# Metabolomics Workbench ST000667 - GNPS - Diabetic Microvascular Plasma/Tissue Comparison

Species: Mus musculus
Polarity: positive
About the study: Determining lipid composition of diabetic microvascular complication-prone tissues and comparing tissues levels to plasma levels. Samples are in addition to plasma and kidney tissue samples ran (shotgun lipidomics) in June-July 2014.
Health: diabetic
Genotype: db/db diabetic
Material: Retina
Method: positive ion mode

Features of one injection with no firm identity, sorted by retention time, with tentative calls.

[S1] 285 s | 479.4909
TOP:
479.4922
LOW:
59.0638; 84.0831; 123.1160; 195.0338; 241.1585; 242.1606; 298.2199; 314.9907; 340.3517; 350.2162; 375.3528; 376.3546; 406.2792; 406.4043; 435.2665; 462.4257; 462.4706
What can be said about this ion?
Best ion formula, uncertain: C31H63N2O+.

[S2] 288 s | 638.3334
TOP:
621.3096 [C33H51O7P2+]
MID:
509.1854 [C25H35O7P2+]; 565.2443 [C29H43O7P2+]; 638.3364 [C33H54NO7P2+ (precursor)]
LOW:
223.0532; 271.2049; 279.1148; 335.1779; 453.1242 [C21H27O7P2+]
What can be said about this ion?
Best ion formula, uncertain: C33H54NO7P2+. Confidence 0.59.
Possible structures for C33H50O7P2 [M+NH4]+ (probability): CC(C)(C)c1ccc(OP2OCC3(CO2)COP(=O)(Oc2ccc(C(C)(C)C)cc2C(C)(C)C)OC3)c(C(C)(C)C)c1 39%; something else 61%

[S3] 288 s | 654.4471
TOP:
325.2159 [C22H29O2+]; 487.3185 [C33H43O3+]; 654.4488 [C43H60NO4+ (precursor)]
MID:
175.1110 [C12H15O+]; 269.1520 [C18H21O2+]; 337.2157 [C23H29O2+]; 375.1987; 431.2580 [C29H35O3+]; 509.1857
LOW:
279.1151; 281.1525 [C19H21O2+]; 319.1395; 453.1149; 581.3503; 621.3004; 637.2742; 637.3187; 646.0364
Which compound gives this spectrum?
C43H60NO4+; most likely C43H56O4 as [M+NH4]+. No structure assigned. Likely class: Benzene and substituted derivatives. Confidence 0.80.
Possible structures for C43H56O4 [M+NH4]+ (probability): CC(C)(C)c1ccc(O)c(Cc2cc(C(C)(C)C)cc(Cc3cc(C(C)(C)C)cc(Cc4cc(C(C)(C)C)ccc4O)c3O)c2O)c1 28%; CC(C)(C)c1cc(Cc2ccc(O)c(C(C)(C)C)c2)c(O)c(Cc2cc(C(C)(C)C)cc(Cc3ccc(O)c(C(C)(C)C)c3)c2O)c1 6%; CC(C)(C)c1cc(C(c2ccc(O)c(C(C)(C)C)c2)C(C)(c2ccc(O)c(C(C)(C)C)c2)c2ccc(O)c(C(C)(C)C)c2)ccc1O 4%; something else 62%

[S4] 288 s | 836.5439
TOP:
337.2691; 361.2743 [C23H37O3+]; 385.2756 [C25H37O3+]; 836.5460 [C46H79NO10P+ (precursor)]
HIGH:
651.5173 [C39H71O7+]; 651.5410; 819.5000
MID:
184.0737 [C5H15NO4P+]; 778.5689; 819.5370 [C46H78NO9P+•]
Best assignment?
Best ion formula, uncertain: C46H79NO10P+. Likely class: Glycerophospholipids. Confidence 0.59.

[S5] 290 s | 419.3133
TOP:
149.0235 [C8H5O3+]; 419.3141 [C26H43O4+ (precursor)]
MID:
71.0878; 85.1026; 127.1495; 275.1638 [C17H23O3+]; 293.1743 [C17H25O4+]
LOW:
57.0733; 121.0290; 167.0332 [C8H7O4+]; 314.9852
Best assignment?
[M+H]+ of C26H42O4; probably Diisononyl phthalate, CC(C)CCCCCCOC(=O)c1ccccc1C(=O)OCCCCCCC(C)C or a near isomer. Likely class: Benzene and substituted derivatives. Confidence 0.76.
Possible structures for C26H42O4 [M+H]+ (probability): Diisononyl phthalate, CC(C)CCCCCCOC(=O)c1ccccc1C(=O)OCCCCCCC(C)C 76%; Bis(3,5,5-trimethylhexyl) phthalate, CC(CCOC(=O)c1ccccc1C(=O)OCCC(C)CC(C)(C)C)CC(C)(C)C 8%; something else 16%

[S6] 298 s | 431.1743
TOP:
431.1779 [C26H27N2O2S+ (precursor)]
HIGH:
195.0354 [C9H9NO2S+•]; 237.0832 [C12H15NO2S+•]
LOW:
116.9684; 134.9798; 415.1500 [C25H23N2O2S+]; 416.1585
Which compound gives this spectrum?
Best ion formula, uncertain: C26H27N2O2S+. Confidence 0.65.
Possible structures for C26H26N2O2S [M+H]+ (probability): CC(C)(C)c1ccc2oc(-c3ccc(-c4nc5cc(C(C)(C)C)ccc5o4)s3)nc2c1 46%; CC1(C)CCN2CCC(C)(C)c3c2c1cc1cc(-c2nc4ccccc4s2)c(=O)oc31 8%; something else 46%

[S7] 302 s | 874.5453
TOP:
597.4830
MID:
857.5090; 874.5369 [C45H81NO13P+ (precursor)]
LOW:
313.2724 [C19H37O3+]; 518.4638
Best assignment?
C45H81NO13P+; most likely C45H77O13P as [M+NH4]+. No structure assigned. This scan alone may not settle the call. Confidence 0.78.

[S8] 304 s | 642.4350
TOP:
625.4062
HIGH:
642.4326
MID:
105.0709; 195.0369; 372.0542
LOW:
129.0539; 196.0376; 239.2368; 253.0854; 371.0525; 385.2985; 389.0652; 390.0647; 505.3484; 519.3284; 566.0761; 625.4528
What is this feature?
Low-mass fragments fit 105.0709 C8H9+. Ranked ion formulas (unconfirmed): C38H60NO7+ (score 0.38, explains 60%). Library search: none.

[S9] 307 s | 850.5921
TOP:
832.5801 [C48H83NO8P+]; 850.5905 [C48H85NO9P+ (precursor)]
MID:
184.0729 [C5H15NO4P+]
LOW:
573.4886 [C37H65O4+]; 696.4987; 709.4728; 833.5485
Annotation?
Probably PC 40:6;O, C48H84NO9P, as [M+H]+. This scan alone may not settle the call. Confidence 0.72.

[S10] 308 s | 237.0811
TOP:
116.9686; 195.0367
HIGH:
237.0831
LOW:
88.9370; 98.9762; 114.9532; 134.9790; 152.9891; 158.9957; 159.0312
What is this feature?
Likely calcium adduct ion: CaC8H21O3S+. Confidence 0.93.

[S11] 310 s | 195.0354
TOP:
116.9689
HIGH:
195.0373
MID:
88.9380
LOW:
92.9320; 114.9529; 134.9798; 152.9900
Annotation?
Reads as inorganic or metal-containing ion. Confidence 0.80.

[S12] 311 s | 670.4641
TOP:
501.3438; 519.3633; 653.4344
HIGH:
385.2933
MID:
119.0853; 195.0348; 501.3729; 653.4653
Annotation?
Low-mass fragments fit 119.0853 C9H11+. Ranked ion formulas (unconfirmed): C35H69NNaO7S+ (score 0.30, explains 100%). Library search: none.

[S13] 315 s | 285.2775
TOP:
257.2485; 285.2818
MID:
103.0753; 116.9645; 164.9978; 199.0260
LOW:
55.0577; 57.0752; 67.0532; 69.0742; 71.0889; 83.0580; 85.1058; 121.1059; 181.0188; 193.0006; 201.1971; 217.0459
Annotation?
Mass differences fit C2H4 to 257.2485. Ranked ion formulas (unconfirmed): C18H37O2+ (score 0.27, explains 28%). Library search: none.

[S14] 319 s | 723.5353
TOP:
723.5370 [C39H77N2NaO6P+ (precursor)]
MID:
540.4701; 664.4636 [C36H68NNaO6P+]
LOW:
146.9829; 500.4879; 519.4918; 529.4700
What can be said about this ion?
Tentatively the lipid SM 34:2;O2 (C39H77N2O6P, [M+Na]+). Confidence 0.55.

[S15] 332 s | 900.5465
TOP:
900.5448 [C52H80NNaO8P+ (precursor)]
MID:
717.4814; 841.4722 [C49H71NaO8P+]
LOW:
695.5010; 878.5577
Identity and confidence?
Probably PC 44:12, C52H80NO8P, as [M+Na]+. This ion alone may not settle the call. Confidence 0.85.

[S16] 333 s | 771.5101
TOP:
599.4979
MID:
313.2752 [C19H37O3+]
LOW:
184.0728; 269.2273; 361.2767; 393.2368; 599.6276
Which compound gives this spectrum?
C42H76O10P+; most likely C42H75O10P as [M+H]+. No structure assigned. Likely class: Glycerophospholipids. Confidence 0.81.

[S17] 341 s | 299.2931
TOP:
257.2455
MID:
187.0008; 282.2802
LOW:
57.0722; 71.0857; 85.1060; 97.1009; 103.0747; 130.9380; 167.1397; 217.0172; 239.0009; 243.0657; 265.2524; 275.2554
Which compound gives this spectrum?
The ion is C19H39O2+.

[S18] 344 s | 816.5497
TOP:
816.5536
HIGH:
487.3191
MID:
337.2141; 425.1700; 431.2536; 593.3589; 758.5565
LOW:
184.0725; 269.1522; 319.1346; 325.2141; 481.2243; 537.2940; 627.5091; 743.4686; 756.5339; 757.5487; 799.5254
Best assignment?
Mass differences fit NH3 to 799.5254, C2H4O2 to 756.5339. No confident formula. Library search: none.

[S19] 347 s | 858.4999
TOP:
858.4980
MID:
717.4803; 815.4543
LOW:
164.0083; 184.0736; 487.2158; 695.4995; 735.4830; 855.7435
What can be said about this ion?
Best ion formula, uncertain: C49H74NNaO8P+.

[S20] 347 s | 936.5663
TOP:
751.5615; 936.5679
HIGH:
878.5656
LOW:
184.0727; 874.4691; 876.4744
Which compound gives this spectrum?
Best ion formula, uncertain: C54H83NO10P+.

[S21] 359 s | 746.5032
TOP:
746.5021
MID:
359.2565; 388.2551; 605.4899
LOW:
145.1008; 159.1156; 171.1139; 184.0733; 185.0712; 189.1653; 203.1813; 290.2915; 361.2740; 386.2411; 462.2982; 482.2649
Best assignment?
Mass differences fit C2H8NO4P to 605.4899. No confident formula. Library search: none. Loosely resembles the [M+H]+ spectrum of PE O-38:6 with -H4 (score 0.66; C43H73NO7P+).

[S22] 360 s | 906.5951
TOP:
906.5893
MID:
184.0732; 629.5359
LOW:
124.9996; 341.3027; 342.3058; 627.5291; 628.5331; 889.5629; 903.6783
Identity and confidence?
Best ion formula, uncertain: C47H87NO13P+. What was isolated is the M+2 isotope of that ion. Confidence 0.76.

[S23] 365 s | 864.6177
TOP:
806.5613
MID:
184.0741 [C9H12O4+•]; 864.6144 [C46H90NO11S+ (precursor)]
What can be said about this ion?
Best ion formula, uncertain: C46H90NO11S+. Confidence 0.53.

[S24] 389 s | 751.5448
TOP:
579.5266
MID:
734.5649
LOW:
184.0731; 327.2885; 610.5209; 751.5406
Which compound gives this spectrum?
Best ion formula, uncertain: C40H80O10P+.

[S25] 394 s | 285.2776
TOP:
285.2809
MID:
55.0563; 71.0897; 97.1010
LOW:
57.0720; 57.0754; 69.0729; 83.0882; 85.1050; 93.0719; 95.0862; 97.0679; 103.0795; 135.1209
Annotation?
The ion is C18H37O2+.
